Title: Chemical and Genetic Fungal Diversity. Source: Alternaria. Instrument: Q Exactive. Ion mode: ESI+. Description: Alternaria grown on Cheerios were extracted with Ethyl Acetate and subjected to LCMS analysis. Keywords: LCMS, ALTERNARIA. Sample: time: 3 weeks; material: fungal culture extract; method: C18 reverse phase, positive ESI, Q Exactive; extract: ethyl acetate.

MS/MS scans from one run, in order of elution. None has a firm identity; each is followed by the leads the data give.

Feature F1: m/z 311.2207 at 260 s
67.0542	27	C5H7+
81.0697	90	C6H9+
83.0853	31	C6H11+
93.0697	29	C7H9+
95.0853	38	C7H11+
99.0802	64	C6H11O+
105.0697	23	C8H9+
107.0853	25	C8H11+
119.0853	25	C9H11+
121.1009	41
133.1009	25	C10H13+
135.1166	24	C10H15+
139.0387	32	C7H7O3+
147.1165	35	C11H15+
161.1321	29	C12H17+
203.1062	100
204.1096	27
239.1788	25	C18H23+ (loss of H8O4)
257.1894	26	C18H25O+ (loss of 3 H2O)
265.1064	31
275.1999	87	C18H27O2+ (loss of 2 H2O)
293.2102	35	C18H29O3+ (loss of H2O)
Ion formula C18H31O4+; adduct and structure open. Confidence 1.00.

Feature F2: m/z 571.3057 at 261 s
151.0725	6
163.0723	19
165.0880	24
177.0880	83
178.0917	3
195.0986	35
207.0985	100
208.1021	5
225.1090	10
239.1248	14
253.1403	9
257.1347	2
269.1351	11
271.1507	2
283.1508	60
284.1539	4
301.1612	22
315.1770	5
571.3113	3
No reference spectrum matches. Tentative formulas, best first: C31H48NaO6S+ 0.09.

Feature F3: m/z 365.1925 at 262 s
163.0729	1
347.1822	36	C18H28NaO5+ (loss of H2O)
348.1851	4
365.1923	100	precursor
Ion C18H30NaO6+, likely [M+Na]+ of C18H30O6; structure open. Confidence 0.74.
Possible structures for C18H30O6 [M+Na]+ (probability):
2,3-Dinor-6-keto-prostaglandin F1 a, CCCCCC(O)C=CC1C(O)CC(O)C1CC(=O)CCC(=O)O (46%)
not listed (54%)

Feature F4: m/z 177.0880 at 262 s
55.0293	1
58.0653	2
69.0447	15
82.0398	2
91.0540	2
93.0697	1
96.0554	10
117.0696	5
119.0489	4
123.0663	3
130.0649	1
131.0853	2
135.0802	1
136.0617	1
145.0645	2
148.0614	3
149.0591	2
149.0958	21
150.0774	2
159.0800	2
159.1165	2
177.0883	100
Tentative composition C7H9N6+.

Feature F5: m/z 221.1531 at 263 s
81.0697	12	C6H9+
91.0540	11	C7H7+
93.0697	15	C7H9+
95.0853	11	C7H11+
105.0697	20	C8H9+
107.0853	13	C8H11+
119.0853	33	C9H11+
133.1009	18	C10H13+ (loss of C4H8O2)
147.0802	13	C10H11O+ (loss of C4H10O)
147.1165	9	C11H15+ (loss of C3H6O2)
149.0594	16	C9H9O2+ (loss of C5H12)
159.1165	10	C12H15+ (loss of C2H6O2)
161.0958	12	C11H13O+ (loss of C3H8O)
161.1321	60	C12H17+ (loss of C2H4O2)
165.0906	10	C10H13O2+ (loss of C4H8)
175.1116	10	C12H15O+ (loss of C2H6O)
175.1478	29	C13H19+ (loss of CH2O2)
177.0542	100
185.1321	18	C14H17+ (loss of 2 H2O)
193.1583	21	C13H21O+ (loss of CO)
203.1426	30	C14H19O+ (loss of H2O)
221.1528	75	precursor
Ion formula C14H21O2+; adduct and structure open. Confidence 1.00.

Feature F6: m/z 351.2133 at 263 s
55.0181	1	C3H3O+
67.0542	1	C5H7+
81.0697	1	C6H9+
95.0853	4	C7H11+
115.0574	1
123.0802	3	C8H11O+
193.0494	1
231.0648	1
245.1169	1
273.1115	3
285.0789	1
289.1060	1
303.0882	1
310.0960	1
319.1013	1
321.1001	1
329.0680	1
333.1336	1
333.2028	11	C18H30NaO4+ (loss of H2O)
334.2060	1
347.0797	2
351.2132	100	precursor
Tentative composition C18H32NaO5+. Confidence 0.64.

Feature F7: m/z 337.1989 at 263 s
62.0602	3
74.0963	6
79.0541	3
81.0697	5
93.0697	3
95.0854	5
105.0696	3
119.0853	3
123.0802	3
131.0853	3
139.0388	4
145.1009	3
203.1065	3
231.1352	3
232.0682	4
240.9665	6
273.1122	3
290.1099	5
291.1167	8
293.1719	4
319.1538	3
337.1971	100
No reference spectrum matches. Formula: undetermined. By mass alone: 145.1009 C11H13+, 139.0388 C7H7O3+, 131.0853 C10H11+, 123.0802 C8H11O+, 119.0853 C9H11+, 105.0696 C8H9+, 95.0854 C7H11+, 93.0697 C7H9+, 81.0697 C6H9+, 79.0541 C6H7+, 74.0963 C4H12N+, 62.0602 C2H8NO+.

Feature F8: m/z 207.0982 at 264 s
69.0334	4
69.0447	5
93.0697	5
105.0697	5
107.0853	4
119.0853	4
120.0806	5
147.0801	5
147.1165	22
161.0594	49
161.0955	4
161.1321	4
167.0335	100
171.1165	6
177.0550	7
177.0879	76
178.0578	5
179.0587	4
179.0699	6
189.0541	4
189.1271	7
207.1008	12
Tentative composition C8H11N6O+. May be an in-source fragment.

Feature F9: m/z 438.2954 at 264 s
55.0545	2
70.0651	26	C4H8N+
81.0698	3
86.0963	100	C5H12N+
87.0995	3
95.0854	5	C7H11+
100.1119	5	C6H14N+
123.0803	3
184.1329	48	C10H18NO2+
185.1361	3
212.1278	61	C11H18NO3+
213.1309	4
297.2166	3
325.2116	5	C17H29N2O4+
438.2967	16	precursor
Ion C23H40N3O5+, likely [M+H]+ of C23H39N3O5; structure open. Class: Peptidomimetics. Confidence 0.82.

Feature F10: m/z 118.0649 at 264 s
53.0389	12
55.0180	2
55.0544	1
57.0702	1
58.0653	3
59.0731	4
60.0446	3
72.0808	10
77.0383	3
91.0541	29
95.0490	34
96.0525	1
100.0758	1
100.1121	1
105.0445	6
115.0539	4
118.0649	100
Ion formula C8H8N+; adduct and structure open. A better scan would help confirm this.

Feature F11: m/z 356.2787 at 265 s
62.0602	14	C2H8NO+
81.0697	12	C6H9+
93.0698	10	C7H9+
95.0853	15	C7H11+
107.0853	12	C8H11+
109.1010	10	C8H13+
119.0852	9	C9H11+
121.1010	21
133.1009	15	C10H13+
147.1165	16	C11H15+
157.1008	9	C12H13+
161.1322	13	C12H17+
193.1227	9	C12H17O2+
196.0941	100
202.0835	12
203.0699	57
239.1792	15	C18H23+
257.1892	17	C18H25O+ (loss of C2H13NO3)
275.2000	56	C18H27O2+ (loss of C2H11NO2)
276.2032	9
293.2107	8	C18H29O3+ (loss of C2H9NO)
338.2680	8	C20H36NO3+ (loss of H2O)
Ion formula C20H38NO4+; adduct and structure open. A better scan would help confirm this. Confidence 0.97.

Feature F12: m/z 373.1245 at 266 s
62.0601	3
72.0444	1
81.0697	1	C6H9+
86.0600	1
95.0854	1	C7H11+
109.1009	1
123.0802	1
137.0594	1
139.1115	1	C9H15O+
173.1172	1
186.1849	4
198.1487	1
216.1592	2
269.1146	2	C15H18NaO3+
313.1039	29	C16H18NaO5+ (loss of C2H4O2)
314.1073	3
329.1352	11	C17H22NaO5+ (loss of CO2)
330.1389	1
333.0747	1
336.2536	1
355.1877	1
373.1247	100	precursor
Ion C18H22NaO7+, likely [M+Na]+ of C18H22O7; structure open. A better scan would help confirm this. Confidence 0.88.

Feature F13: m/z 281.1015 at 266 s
83.0490	35	C5H7O+
111.0438	2
125.0595	8	C7H9O2+
139.0387	100	C7H7O3+
140.0421	4
157.0492	21	C7H9O4+
161.0957	2
201.1270	9
209.1320	4
227.1425	4
245.1531	19
246.1564	5
263.0810	4
Ion C14H17O6+, likely [M+H]+ of C14H16O6; structure open. Confidence 0.84.

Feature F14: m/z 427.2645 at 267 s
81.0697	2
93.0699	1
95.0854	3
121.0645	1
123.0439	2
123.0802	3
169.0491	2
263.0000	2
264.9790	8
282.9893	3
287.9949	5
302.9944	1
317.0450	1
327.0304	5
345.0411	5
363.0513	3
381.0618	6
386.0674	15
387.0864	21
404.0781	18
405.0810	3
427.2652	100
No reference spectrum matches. Formula: undetermined. By mass alone: 169.0491 C8H9O4+, 123.0802 C8H11O+, 123.0439 C7H7O2+, 121.0645 C8H9O+, 95.0854 C7H11+, 93.0699 C7H9+, 81.0697 C6H9+.

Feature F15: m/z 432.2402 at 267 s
71.0855	14	C5H11+
81.0698	14	C6H9+
95.0854	17	C7H11+
99.0803	16	C6H11O+
109.1011	14	C8H13+
123.0803	22	C8H11O+
139.1115	40	C9H15O+
151.1115	10	C10H15O+
173.1172	20	C9H17O3+
242.1205	16	C12H20NO2S+
276.1259	58	C12H22NO4S+
293.2105	40	C18H29O3+
300.1258	29	C14H22NO4S+
313.1039	17
314.0472	14
316.1567	18	C15H26NO4S+
358.0371	11
376.0478	12
396.2195	10	C21H34NO4S+ (loss of 2 H2O)
414.2304	100	C21H36NO5S+ (loss of H2O)
415.0551	15
415.2388	16	C21H37NO5S+•
Ion C21H38NO6S+, likely [M+H]+ of C21H37NO6S; structure open. Confidence 0.73.

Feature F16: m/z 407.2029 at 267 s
81.0698	4	C6H9+
93.0697	2	C7H9+
95.0853	4	C7H11+
96.0443	1
107.0853	2
109.0646	2
109.1011	2
121.1008	2
123.0802	2	C8H11O+
127.0388	1
133.1009	2	C10H13+
135.1166	2
137.0596	3	C8H9O2+
229.0741	2
329.1400	2
345.1670	2	C18H26NaO5+ (loss of C2H6O2)
346.1697	17
347.1826	47	C18H28NaO5+ (loss of C2H4O2)
348.1860	6
367.1785	4
389.1917	3	C20H30NaO6+ (loss of H2O)
407.2009	100	precursor
Ion C20H32NaO7+, likely [M+Na]+ of C20H32O7; structure open. Confidence 0.75.

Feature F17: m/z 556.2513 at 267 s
81.0698	4	C6H9+
95.0854	5	C7H11+
98.0963	1	C6H12N+
123.0802	3	C8H11O+
167.0335	2	C8H7O4+
195.0288	2
219.0276	1
240.0321	4
271.0962	2	C16H15O4+
284.0216	5
299.0910	1	C17H15O5+
331.1139	2	C14H18N3NaO5+•
371.1847	2
416.0424	2
423.1647	2	C22H23N4O5+
487.2107	1
515.3015	1
528.2570	16	C28H35N5NaO4+ (loss of CO)
529.2581	3
538.1217	1
538.2377	3
556.2510	100	precursor
Ion C29H35N5NaO5+, likely [M+Na]+ of C29H35N5O5; structure open. A better scan would help confirm this. Confidence 0.90.

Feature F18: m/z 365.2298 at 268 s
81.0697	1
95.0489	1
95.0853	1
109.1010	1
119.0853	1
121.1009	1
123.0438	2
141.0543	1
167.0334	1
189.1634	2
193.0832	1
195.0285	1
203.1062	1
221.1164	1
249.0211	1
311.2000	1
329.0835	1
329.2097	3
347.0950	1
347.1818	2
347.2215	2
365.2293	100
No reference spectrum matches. Formula: undetermined. Losses from the precursor: 2 H2O to 329.2097. By mass alone: 141.0543 C7H9O3+, 123.0438 C7H7O2+, 119.0853 C9H11+, 109.1010 C8H13+, 95.0853 C7H11+, 95.0489 C6H7O+, 81.0697 C6H9+.

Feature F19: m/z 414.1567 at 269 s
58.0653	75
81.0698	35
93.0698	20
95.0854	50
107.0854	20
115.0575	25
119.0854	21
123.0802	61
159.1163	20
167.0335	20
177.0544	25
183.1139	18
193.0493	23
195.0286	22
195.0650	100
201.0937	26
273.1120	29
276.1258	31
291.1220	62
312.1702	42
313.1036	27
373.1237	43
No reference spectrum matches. Tentative formulas, best first: C19H28NO7S+ 0.16. By mass alone: 159.1163 C12H15+, 123.0802 C8H11O+, 119.0854 C9H11+, 107.0854 C8H11+, 95.0854 C7H11+, 93.0698 C7H9+, 81.0698 C6H9+, 58.0653 C3H8N+.

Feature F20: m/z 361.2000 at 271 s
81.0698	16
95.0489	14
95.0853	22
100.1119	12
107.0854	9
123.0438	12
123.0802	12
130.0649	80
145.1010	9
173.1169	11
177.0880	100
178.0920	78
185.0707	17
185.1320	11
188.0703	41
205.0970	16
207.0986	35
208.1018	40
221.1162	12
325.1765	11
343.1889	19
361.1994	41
Tentative composition C21H29O5+. Some main peaks are unassigned, so the spectrum may be mixed.

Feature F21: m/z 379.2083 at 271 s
81.0697	2	C6H9+
95.0853	2	C7H11+
107.0854	2	C8H11+
119.0852	1	C9H11+
121.1009	2
123.0438	4	C7H7O2+
132.0804	2
147.1163	1	C11H15+
163.0724	3	C8H12NaO2+
177.0881	6	C9H14NaO2+
178.0923	3
203.1427	2	C14H19O+
207.0986	5	C10H16NaO3+
208.1020	4
221.1524	2	C14H21O2+
284.1526	2
297.1834	1
325.1794	2
343.1891	5
361.1978	27	C19H30NaO5+ (loss of H2O)
362.2011	4
379.2076	100	precursor
Ion C19H32NaO6+, likely [M+Na]+ of C19H32O6; structure open. A better scan would help confirm this. Confidence 0.90.

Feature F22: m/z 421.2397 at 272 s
177.0880	100	C7H9N6+
178.0923	4
207.0986	88	C8H11N6O+
208.1017	4
253.1402	6
283.1508	49
284.1537	4
301.1612	5	C11H21N6O4+
329.1927	6	C13H25N6O4+ (loss of C3H8O3)
Likely COCOCN(COC)c1nc(N(COC)COC)nc(N(COC)COC)n1 (C16H32N6O7, [M+H]+). Confidence 0.76.
Possible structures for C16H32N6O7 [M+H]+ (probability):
COCOCN(COC)c1nc(N(COC)COC)nc(N(COC)COC)n1 (76%)
not listed (24%)
